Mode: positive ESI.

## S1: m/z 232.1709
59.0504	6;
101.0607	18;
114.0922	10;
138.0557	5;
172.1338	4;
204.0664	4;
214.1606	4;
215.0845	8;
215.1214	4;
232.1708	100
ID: Ion formula probably C15H22NO+. Observed at 236 s.

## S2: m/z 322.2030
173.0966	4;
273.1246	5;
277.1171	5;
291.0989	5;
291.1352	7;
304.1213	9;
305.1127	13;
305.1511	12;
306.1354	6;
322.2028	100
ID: Ion formula probably C18H28NO4+. Observed at 237 s.

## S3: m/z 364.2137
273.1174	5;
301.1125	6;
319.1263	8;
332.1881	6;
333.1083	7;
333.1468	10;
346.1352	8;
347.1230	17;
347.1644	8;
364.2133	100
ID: Ion formula probably C20H30NO5+. Observed at 237 s.

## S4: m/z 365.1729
301.1105	11;
319.1252	12;
320.1168	10;
333.1092	11;
333.1465	14 C17H21N2O5+ loss of CH4O;
347.1227	24;
347.1634	15 C18H23N2O5+ loss of H2O;
348.1059	11;
348.1465	13 C18H22NO6+ loss of NH3;
365.1732	100 precursor
ID: Ion C18H25N2O6+, likely [M+NH4]+ of C18H21NO6; structure open. Observed at 237 s.

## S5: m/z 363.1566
227.1074	9 C15H15O2+ loss of C3H8N2O4;
303.1339	11;
317.1071	10;
317.1467	8;
318.1378	11;
331.1291	12;
345.1065	15;
345.1456	26 C18H21N2O5+ loss of H2O;
346.1306	16 C18H20NO6+ loss of NH3;
363.1566	100 precursor
ID: Ion formula probably C18H23N2O6+. Observed at 238 s.

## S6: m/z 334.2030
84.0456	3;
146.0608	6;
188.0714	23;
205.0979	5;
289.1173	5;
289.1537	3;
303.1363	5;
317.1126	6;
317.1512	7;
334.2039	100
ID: Composition C19H28NO4+; not identified further. Observed at 240 s.

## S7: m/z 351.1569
274.1093	10 C15H16NO4+ loss of C2H7NO2;
288.1253	11 C16H18NO4+ loss of CH5NO2;
305.1085	10;
305.1490	15;
306.1365	11 C16H20NO5+ loss of CH3NO;
319.1306	23 C16H19N2O5+ loss of CH4O;
333.1063	12;
333.1439	27;
334.1311	28 C17H20NO6+ loss of NH3;
351.1567	100 precursor
ID: Ion formula probably C17H23N2O6+. A better scan would help confirm this. Observed at 240 s.

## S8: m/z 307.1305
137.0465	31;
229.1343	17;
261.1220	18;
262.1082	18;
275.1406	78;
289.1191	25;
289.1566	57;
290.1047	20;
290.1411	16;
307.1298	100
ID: Ion formula probably C15H19N2O5+. A better scan would help confirm this. Observed at 241 s.

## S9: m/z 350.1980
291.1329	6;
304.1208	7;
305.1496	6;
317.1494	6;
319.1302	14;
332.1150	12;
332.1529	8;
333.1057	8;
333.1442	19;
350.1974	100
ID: Ion formula probably C19H28NO5+. Observed at 241 s.

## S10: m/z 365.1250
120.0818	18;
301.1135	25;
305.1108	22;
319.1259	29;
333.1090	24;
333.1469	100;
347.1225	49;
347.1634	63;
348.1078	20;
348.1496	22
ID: Fragments with one fitting formula: 120.0818 C8H10N+. Commonly read as 120.0818 (phenylalanine immonium), though other structures fit. Observed at 242 s.

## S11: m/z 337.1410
277.1179	15;
291.1328	21;
292.1194	22 C15H18NO5+ loss of CH3NO;
293.1499	15;
305.1140	27 C15H17N2O5+ loss of CH4O;
305.1507	15;
319.1284	53;
320.1147	26 C16H18NO6+ loss of NH3;
320.1513	15;
337.1399	100 precursor
ID: Ion formula probably C16H21N2O6+. Observed at 243 s.

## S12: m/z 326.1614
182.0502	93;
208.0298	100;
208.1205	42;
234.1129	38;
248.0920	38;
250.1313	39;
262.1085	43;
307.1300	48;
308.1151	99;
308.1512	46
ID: Neutral losses: H2O to 308.1512. Observed at 243 s.

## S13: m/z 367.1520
203.1088	24 C13H15O2+ loss of C4H8N2O5;
303.1280	24;
321.1448	25;
322.1310	27 C16H20NO6+ loss of CH3NO;
332.1163	26 C17H18NO6+ loss of H2O + NH3;
335.1266	41 C16H19N2O6+ loss of CH4O;
349.1398	85;
349.1800	24;
350.1288	43;
367.1511	100 precursor
ID: Ion C17H23N2O7+, likely [M+H]+ of C17H22N2O7; structure open. A better scan would help confirm this. Observed at 244 s.

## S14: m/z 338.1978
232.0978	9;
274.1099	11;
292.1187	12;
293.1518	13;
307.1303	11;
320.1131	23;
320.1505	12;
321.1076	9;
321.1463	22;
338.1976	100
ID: Ion formula probably C18H28NO5+. Observed at 246 s.

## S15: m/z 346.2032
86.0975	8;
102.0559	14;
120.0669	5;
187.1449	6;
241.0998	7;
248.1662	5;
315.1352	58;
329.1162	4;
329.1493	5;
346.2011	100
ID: Fragments with one fitting formula: 120.0669 C4H10NO3+, 102.0559 C4H8NO2+, 86.0975 C5H12N+. Observed at 246 s.

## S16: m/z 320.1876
122.0607	4;
215.1061	4;
229.1219	3;
275.1410	5;
289.1201	6;
302.1418	5;
302.1770	4 C18H24NO3+ loss of H2O;
303.1343	9;
303.1737	4;
320.1877	100 precursor
ID: Ion formula probably C18H26NO4+. A better scan would help confirm this. Observed at 248 s.

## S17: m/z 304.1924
101.0605	4 C5H9O2+;
123.0814	4;
157.1025	4 C12H13+ loss of C6H13NO3;
245.1317	4;
259.1002	4;
259.1393	4;
273.1242	6;
287.1020	6;
287.1402	21;
304.1924	100 precursor
ID: Ion formula probably C18H26NO3+. Another ion of the same compound would help confirm this. Observed at 249 s.

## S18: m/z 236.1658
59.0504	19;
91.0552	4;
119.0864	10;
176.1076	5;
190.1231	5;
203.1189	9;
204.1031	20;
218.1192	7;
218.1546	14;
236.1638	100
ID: Neutral losses: H2O to 218.1546, C2H6O to 190.1231. Fragments with one fitting formula: 119.0864 C9H11+, 91.0552 C7H7+. Commonly read as 91.0552 (benzyl or tropylium), though other structures fit. Observed at 249 s.

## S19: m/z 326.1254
80.0506	24 C5H6N+;
95.0866	22 C7H11+;
140.0718	18 C7H10NO2+ loss of C8H10O5;
161.0967	23 C11H13O+ loss of C4H7NO6;
175.1128	22 C12H15O+ loss of C3H5NO6;
203.1076	27 C13H15O2+ loss of C2H5NO5;
262.1457	19;
280.1557	100;
308.1150	31 C15H18NO6+ loss of H2O;
326.1242	25 precursor
ID: Ion C15H20NO7+, likely [M+H]+ of C15H19NO7; structure open. Observed at 249 s.
Chance of each structure for C15H19NO7 [M+H]+: O=C(O)CCCC(NC(Cc1ccc(O)cc1)C(=O)O)C(=O)O 0.12; not listed 0.88

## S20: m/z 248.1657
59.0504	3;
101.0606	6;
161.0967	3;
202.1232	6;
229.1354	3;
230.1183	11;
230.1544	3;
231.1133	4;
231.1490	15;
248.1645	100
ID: Neutral losses: H2O to 230.1544, C2H6O to 202.1232. Fragments with one fitting formula: 101.0606 C5H9O2+. Observed at 250 s.

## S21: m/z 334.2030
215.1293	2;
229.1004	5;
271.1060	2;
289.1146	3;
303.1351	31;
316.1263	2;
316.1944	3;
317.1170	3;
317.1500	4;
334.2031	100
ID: Composition C19H28NO4+; not identified further. A better scan would help confirm this. Observed at 250 s.

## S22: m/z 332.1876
86.0976	6 C5H12N+;
95.0502	4 C6H7O+;
227.1062	4;
287.1332	4;
301.1562	6;
314.1788	6;
314.2137	5;
315.1017	6;
315.1334	8;
332.1876	100 precursor
ID: Ion formula probably C19H26NO4+. A better scan would help confirm this. Observed at 251 s.

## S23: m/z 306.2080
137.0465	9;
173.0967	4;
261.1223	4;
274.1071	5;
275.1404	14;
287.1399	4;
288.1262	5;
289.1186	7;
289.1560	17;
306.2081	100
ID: Composition C18H28NO3+; not identified further. A better scan would help confirm this. Observed at 251 s.

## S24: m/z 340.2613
96.0818	21 C6H10N+;
113.1083	9 C6H13N2+;
114.0922	33 C6H12NO+;
209.1659	47 C12H21N2O+ loss of C6H13NO2;
226.1923	8 C12H24N3O+ loss of C6H10O2;
227.1764	26 C12H23N2O2+ loss of C6H11NO;
322.1300	6;
322.2502	89 C18H32N3O2+ loss of H2O;
323.2544	12;
340.2602	100 precursor
ID: Likely O=C1CCCCCNC(=O)CCCCCNC(=O)CCCCCN1 (C18H33N3O3, [M+H]+). Observed at 251 s.
Chance of each structure for C18H33N3O3 [M+H]+: O=C1CCCCCNC(=O)CCCCCNC(=O)CCCCCN1 0.73; not listed 0.27

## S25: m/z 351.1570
259.1113	22;
274.1088	21 C15H16NO4+ loss of C2H7NO2;
277.1207	18 C14H17N2O4+ loss of C3H6O2;
287.1003	19;
305.1102	21;
319.1304	38 C16H19N2O5+ loss of CH4O;
333.1075	19;
333.1449	41 C17H21N2O5+ loss of H2O;
334.1315	34 C17H20NO6+ loss of NH3;
351.1573	100 precursor
ID: Composition C17H23N2O6+; not identified further. A better scan would help confirm this. Observed at 252 s.

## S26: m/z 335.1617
229.0983	15 C13H13N2O2+ loss of C4H10O3;
275.1397	8 C15H19N2O3+ loss of C2H4O2;
303.0993	9;
303.1352	100 C16H19N2O4+ loss of CH4O;
304.1373	9;
316.1915	29;
317.1487	14;
317.1889	12;
318.1375	10;
335.1620	97 precursor
ID: Ion formula probably C17H23N2O5+. Observed at 254 s.

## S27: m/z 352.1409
124.0770	29 C7H10NO+;
274.1096	32 C15H16NO4+ loss of C2H6O3;
316.1216	33;
321.1460	33;
333.1436	29;
334.1312	64 C17H20NO6+ loss of H2O;
334.1713	34;
335.1227	47;
335.1659	31;
352.1396	100 precursor
ID: Ion formula probably C17H22NO7+. Observed at 254 s.

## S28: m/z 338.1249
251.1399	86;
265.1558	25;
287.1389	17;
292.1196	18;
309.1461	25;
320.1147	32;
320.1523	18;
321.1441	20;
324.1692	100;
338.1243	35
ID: Ion formula probably C16H20NO7+. Another ion of the same compound would help confirm this. Observed at 255 s.

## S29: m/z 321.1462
258.1137	11 C15H16NO3+ loss of CH5NO2;
261.1223	11;
275.1339	12;
276.1244	14 C15H18NO4+ loss of CH3NO;
289.1193	15 C15H17N2O4+ loss of CH4O;
303.1333	27;
303.1727	11;
304.1194	25 C16H18NO5+ loss of NH3;
304.1559	10;
321.1451	100 precursor
ID: Composition C16H21N2O5+; not identified further. A better scan would help confirm this. Observed at 256 s.

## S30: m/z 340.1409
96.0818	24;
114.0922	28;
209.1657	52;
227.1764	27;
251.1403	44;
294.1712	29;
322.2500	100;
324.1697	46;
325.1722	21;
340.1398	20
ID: Ion formula probably C16H22NO7+. A better scan would help confirm this. Observed at 256 s.

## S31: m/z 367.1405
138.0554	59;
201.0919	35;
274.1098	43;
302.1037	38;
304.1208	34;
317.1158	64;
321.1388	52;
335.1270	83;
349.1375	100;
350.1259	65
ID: Unassigned. Observed at 256 s.

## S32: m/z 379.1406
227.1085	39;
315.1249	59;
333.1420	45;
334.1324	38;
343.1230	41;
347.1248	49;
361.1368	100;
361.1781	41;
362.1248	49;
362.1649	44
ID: Neutral losses: CH2O2 + H2O to 315.1249. Observed at 256 s.

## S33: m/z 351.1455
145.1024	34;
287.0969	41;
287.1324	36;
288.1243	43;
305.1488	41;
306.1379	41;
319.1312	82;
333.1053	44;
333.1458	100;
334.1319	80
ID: Composition C18H23O7+; not identified further. A better scan would help confirm this. Observed at 256 s.

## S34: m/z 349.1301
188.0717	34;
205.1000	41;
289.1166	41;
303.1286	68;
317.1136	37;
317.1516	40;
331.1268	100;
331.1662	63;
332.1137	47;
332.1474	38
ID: Not annotated. Observed at 257 s.

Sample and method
Source given for the study: environmental samples
Study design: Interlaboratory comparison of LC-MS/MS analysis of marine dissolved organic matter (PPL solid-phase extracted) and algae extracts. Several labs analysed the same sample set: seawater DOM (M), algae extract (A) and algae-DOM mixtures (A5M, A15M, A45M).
Method: laboratory 12
Material: algae extract 45% in marine DOM
Extract: PPL solid-phase extraction
Study: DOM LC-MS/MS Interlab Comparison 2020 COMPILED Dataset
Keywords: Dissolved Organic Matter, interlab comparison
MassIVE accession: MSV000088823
